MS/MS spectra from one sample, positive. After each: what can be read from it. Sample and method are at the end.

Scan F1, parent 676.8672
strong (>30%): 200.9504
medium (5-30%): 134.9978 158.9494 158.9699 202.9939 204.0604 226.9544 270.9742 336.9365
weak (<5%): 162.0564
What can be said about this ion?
Reads as inorganic or metal-containing ion. Retention 668 s.

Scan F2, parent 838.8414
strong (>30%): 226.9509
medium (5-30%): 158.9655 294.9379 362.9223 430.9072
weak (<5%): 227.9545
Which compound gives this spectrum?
Reads as salt cluster ion (C12H8O20F6Na11+). Retention 674 s.

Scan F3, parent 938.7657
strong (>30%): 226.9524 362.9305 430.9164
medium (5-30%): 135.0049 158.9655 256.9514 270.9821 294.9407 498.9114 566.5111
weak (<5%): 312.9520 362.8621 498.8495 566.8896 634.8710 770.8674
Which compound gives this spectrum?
Reads as salt cluster ion (C10H17O27P2Na10K2+). Retention 675 s.

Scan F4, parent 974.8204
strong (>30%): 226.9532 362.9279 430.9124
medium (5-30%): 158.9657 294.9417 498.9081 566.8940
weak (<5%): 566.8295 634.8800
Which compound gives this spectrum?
Best ion formula, uncertain: C63H108NO6+. A better scan would help confirm this. Some main peaks are unassigned, so the spectrum may be mixed. Retention 677 s.

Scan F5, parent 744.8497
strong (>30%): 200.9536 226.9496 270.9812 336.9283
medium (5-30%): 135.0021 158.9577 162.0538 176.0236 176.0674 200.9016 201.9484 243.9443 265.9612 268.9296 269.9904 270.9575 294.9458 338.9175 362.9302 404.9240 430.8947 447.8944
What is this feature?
Reads as salt cluster ion (C9H11N2O22Na9K+). Retention 684 s.

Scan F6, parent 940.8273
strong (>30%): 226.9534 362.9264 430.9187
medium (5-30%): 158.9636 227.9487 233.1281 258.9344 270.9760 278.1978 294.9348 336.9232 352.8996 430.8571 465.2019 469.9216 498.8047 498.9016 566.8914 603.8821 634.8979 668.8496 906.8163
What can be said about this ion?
Best ion formula, uncertain: C60H110NO6+. A better scan would help confirm this. Some main peaks are unassigned, so the spectrum may be mixed. Retention 685 s.

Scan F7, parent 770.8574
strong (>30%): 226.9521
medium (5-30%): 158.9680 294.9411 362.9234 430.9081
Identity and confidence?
Reads as salt cluster ion (C11H7O18F6Na10+). Retention 688 s.

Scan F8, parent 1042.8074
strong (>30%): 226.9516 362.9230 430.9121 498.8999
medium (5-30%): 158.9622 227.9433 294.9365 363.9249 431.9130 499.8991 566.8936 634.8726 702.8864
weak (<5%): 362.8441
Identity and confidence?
Reads as salt cluster ion (C15H13O28F3Na15+). Retention 691 s.

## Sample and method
Source given for the study: animalia
Instrument: maXis
Preparation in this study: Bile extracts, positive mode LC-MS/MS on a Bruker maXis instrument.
Method: positive mode LC-MS/MS, maXis
Material: bile
Title: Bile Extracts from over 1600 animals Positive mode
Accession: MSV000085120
